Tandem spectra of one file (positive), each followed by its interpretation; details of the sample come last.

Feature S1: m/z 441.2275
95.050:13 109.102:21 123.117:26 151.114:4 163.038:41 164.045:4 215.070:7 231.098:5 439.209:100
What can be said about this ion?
C26H33O6+; most likely C26H32O6 as [M+H]+. No structure assigned. This scan alone may not settle the call. Confidence 0.83. Eluted at 6.3 min.

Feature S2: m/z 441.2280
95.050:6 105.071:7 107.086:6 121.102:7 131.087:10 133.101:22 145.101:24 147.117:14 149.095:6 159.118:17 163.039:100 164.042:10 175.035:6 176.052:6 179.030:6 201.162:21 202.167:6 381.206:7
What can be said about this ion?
Peaks explained: 381.206 C24H29O4+, 147.117 C11H15+, 145.101 C11H13+, 133.101 C10H13+, 105.071 C8H9+, 95.050 C6H7O+. C26H33O6+; most likely C26H32O6 as [M+H]+. No structure assigned. Confidence 0.87. Eluted at 6.4 min.

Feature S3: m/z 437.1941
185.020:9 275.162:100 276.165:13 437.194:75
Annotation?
Ion formula probably C24H30NaO6+. Confidence 0.86. Eluted at 6.2 min.

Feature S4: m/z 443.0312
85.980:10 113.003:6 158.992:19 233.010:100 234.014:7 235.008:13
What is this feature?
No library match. Candidate ion formulas, none certain: C17H16ClN2O8S+ (100% of fragment height). Eluted at 4.9 min.

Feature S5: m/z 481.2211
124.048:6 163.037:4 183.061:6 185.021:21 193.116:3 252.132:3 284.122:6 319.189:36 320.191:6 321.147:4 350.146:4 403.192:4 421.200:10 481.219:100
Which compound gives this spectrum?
C26H34NaO7+; most likely C26H34O7 as [M+Na]+. No structure assigned. This scan alone may not settle the call. Confidence 0.88. Eluted at 6.6 min.

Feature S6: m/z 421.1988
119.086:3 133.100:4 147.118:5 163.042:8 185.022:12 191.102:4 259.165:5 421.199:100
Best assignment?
Ion formula probably C24H30NaO5+. This scan alone may not settle the call. Eluted at 5.9 min.

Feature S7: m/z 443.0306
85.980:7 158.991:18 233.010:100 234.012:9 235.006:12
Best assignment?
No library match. Candidate ion formulas, none certain: C21H10F3N2O4S+ (100% of fragment height). Eluted at 4.9 min.

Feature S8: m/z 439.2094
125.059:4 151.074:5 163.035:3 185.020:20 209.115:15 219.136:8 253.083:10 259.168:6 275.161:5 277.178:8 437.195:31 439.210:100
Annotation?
C24H32NaO6+; most likely C24H32O6 as [M+Na]+. No structure assigned. Likely class: Prenol lipids. Confidence 0.92. Eluted at 5.3 min.
Chance of each structure for C24H32O6 [M+Na]+: CC(=CC(O)CC(C)=CCOc1ccc2ccc(=O)oc2c1)CCC(O)C(C)(C)O (in silico): 0.15; CC(=CCOc1ccc2ccc(=O)oc2c1)CC=CC(C)(O)CCC(O)C(C)(C)O: 0.05; other: 0.80

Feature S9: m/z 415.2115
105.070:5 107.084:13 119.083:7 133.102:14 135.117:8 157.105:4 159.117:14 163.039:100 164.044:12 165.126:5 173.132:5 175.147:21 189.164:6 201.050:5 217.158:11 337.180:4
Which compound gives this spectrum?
Main product ions: 217.158 C15H21O+, 159.117 C12H15+, 133.102 C10H13+. C24H31O6+; most likely C24H30O6 as [M+H]+. No structure assigned. Confidence 0.80. Eluted at 5.0 min.

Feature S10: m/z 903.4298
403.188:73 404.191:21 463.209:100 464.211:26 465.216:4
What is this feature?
C52H64NaO12+; most likely C26H32O6 as [2M+Na]+. No structure assigned. This ion alone may not settle the call. Confidence 0.88. Eluted at 6.9 min.

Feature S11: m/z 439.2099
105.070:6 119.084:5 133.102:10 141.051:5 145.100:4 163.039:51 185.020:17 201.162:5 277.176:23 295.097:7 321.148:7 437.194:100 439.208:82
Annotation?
C24H32NaO6+; most likely C24H32O6 as [M+Na]+. No structure assigned. Eluted at 6.0 min.

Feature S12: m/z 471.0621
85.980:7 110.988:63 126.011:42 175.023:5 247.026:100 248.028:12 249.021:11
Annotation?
Fragments: 126.011 C6H5ClN+, 85.980 C3HClN+. Ion formula probably C22H17Cl2N4O4+. Confidence 0.63. Eluted at 5.3 min.

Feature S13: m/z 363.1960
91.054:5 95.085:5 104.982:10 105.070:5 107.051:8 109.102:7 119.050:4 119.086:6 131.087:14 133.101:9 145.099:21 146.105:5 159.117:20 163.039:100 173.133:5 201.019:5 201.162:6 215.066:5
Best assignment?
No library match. No confident formula. Low-mass fragments fit 173.133 C13H17+, 159.117 C12H15+, 133.101 C10H13+, 119.086 C9H11+, 91.054 C7H7+. Eluted at 6.7 min.

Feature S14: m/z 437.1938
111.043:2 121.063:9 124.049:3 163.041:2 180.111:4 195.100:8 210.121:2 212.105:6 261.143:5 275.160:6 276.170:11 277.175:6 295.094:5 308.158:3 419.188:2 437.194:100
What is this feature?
Ion formula probably C24H30NaO6+. This scan alone may not settle the call. Confidence 0.84. Eluted at 6.0 min.

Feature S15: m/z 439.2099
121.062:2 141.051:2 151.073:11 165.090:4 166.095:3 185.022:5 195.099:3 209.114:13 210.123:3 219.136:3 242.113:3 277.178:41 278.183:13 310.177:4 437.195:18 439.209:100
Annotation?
Peaks explained: 209.114 C10H18NaO3+, 185.022 C9H6NaO3+, 165.090 C10H13O2+, 151.073 C7H12NaO2+. Ion formula probably C24H32NaO6+. Confidence 0.80. Eluted at 6.1 min.

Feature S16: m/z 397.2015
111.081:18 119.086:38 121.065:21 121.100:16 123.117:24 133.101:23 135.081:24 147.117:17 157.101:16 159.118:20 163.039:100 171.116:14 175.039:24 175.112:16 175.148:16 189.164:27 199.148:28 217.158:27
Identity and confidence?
Main product ions: 217.158 C15H21O+, 199.148 C15H19+, 189.164 C14H21+, 135.081 C9H11O+, 123.117 C9H15+, 119.086 C9H11+. C24H29O5+; most likely C24H28O5 as [M+H]+. No structure assigned. Likely class: Coumarins and derivatives. Confidence 0.78. Eluted at 5.8 min.
Chance of each structure for C24H28O5 [M+H]+: ferocaulidin, CC1=CC(=O)C2C(C)(C)C(O)CCC2(C)C1COc1ccc2ccc(=O)oc2c1: 0.43; C=C(C)C1CCC(C)=C(COc2ccc3ccc(=O)oc3c2)C1(C)CCC(=O)O: 0.08; other: 0.49

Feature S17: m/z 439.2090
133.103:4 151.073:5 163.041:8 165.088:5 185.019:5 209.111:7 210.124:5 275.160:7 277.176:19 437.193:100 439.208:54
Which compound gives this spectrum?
Assigned ions: 277.176 C15H26NaO3+, 165.088 C8H14NaO2+, 151.073 C7H12NaO2+. C24H32NaO6+; most likely C24H32O6 as [M+Na]+. No structure assigned. Eluted at 6.1 min.

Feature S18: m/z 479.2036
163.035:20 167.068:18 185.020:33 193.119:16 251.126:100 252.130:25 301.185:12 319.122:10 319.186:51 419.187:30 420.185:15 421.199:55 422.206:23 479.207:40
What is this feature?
C26H32NaO7+; most likely C26H32O7 as [M+Na]+. No structure assigned. This scan alone may not settle the call. Confidence 0.89. Eluted at 5.8 min.

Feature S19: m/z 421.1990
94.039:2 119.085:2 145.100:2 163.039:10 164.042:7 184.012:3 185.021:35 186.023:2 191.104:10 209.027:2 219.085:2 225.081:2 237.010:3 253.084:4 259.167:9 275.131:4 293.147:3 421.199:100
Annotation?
Fragments: 259.167 C15H24NaO2+, 191.104 C10H16NaO2+, 185.021 C9H6NaO3+. C24H30NaO5+; most likely C24H30O5 as [M+Na]+. No structure assigned. Confidence 0.80. Eluted at 6.1 min.

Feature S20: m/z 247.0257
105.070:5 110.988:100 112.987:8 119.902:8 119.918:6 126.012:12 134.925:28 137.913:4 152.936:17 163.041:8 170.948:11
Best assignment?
Likely inorganic or metal-containing ion. Confidence 0.80. Eluted at 5.2 min.

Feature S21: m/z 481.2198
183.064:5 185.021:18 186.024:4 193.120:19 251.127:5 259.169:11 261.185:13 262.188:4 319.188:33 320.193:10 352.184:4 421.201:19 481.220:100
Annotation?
C26H34NaO7+; most likely C26H34O7 as [M+Na]+. No structure assigned. This scan alone may not settle the call. Confidence 0.90. Eluted at 6.6 min.

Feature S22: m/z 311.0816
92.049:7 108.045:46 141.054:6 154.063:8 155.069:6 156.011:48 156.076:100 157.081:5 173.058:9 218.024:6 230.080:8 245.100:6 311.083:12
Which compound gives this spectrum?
Peaks explained: 156.076 C6H10N3O2+, 156.011 C6H6NO2S+, 108.045 C6H6NO+. Likely Sulfadimethoxine, COc1cc(NS(=O)(=O)c2ccc(N)cc2)nc(OC)n1 (C12H14N4O4S, [M+H]+). Likely class: Benzene and substituted derivatives. Confidence 0.79. Eluted at 4.4 min.
Chance of each structure for C12H14N4O4S [M+H]+: Sulfadimethoxine, COc1cc(NS(=O)(=O)c2ccc(N)cc2)nc(OC)n1: 0.79; sulphamoprine, COc1cc(OC)nc(NS(=O)(=O)c2ccc(N)cc2)n1: 0.09; Sulfadoxine, COc1ncnc(NS(=O)(=O)c2ccc(N)cc2)c1OC: 0.05; other: 0.07

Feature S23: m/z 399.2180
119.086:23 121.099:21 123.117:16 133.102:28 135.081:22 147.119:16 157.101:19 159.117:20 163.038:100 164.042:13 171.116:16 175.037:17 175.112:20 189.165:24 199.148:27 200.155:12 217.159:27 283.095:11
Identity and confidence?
Assigned ions: 217.159 C15H21O+, 199.148 C15H19+, 133.102 C10H13+, 119.086 C9H11+. Ion formula probably C24H31O5+. Confidence 0.69. Eluted at 5.8 min.

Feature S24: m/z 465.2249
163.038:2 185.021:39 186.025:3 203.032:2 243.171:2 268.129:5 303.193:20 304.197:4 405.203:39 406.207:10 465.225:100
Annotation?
Fragment formulas: 243.171 C15H24NaO+, 203.032 C9H8NaO4+, 185.021 C9H6NaO3+. C26H34NaO6+; most likely C26H34O6 as [M+Na]+. No structure assigned. Likely class: Prenol lipids. Confidence 0.89. Eluted at 7.1 min.

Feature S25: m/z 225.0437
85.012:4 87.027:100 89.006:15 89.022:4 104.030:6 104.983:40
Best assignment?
Fragments: 104.983 C3H5S2+, 89.006 C3H5OS+, 87.027 C4H7S+, 85.012 C4H5S+. Ion formula probably C8H17OS3+. Likely class: Sulfoxides. Confidence 0.65. Eluted at 5.2 min.
Chance of each structure for C8H16OS3 [M+H]+: Foetisulfide A, CCC(C)SSCC=C[S+](C)[O-]: 0.43; other: 0.57

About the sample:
Source given for the study: food metagenome
MS platform: maXis
Study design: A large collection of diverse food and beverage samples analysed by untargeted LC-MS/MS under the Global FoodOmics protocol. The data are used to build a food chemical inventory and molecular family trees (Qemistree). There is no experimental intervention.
Sample metadata: method: dilution 10x; material: hing powder
Dataset: GFOP - subsets - Qemistree
Accession: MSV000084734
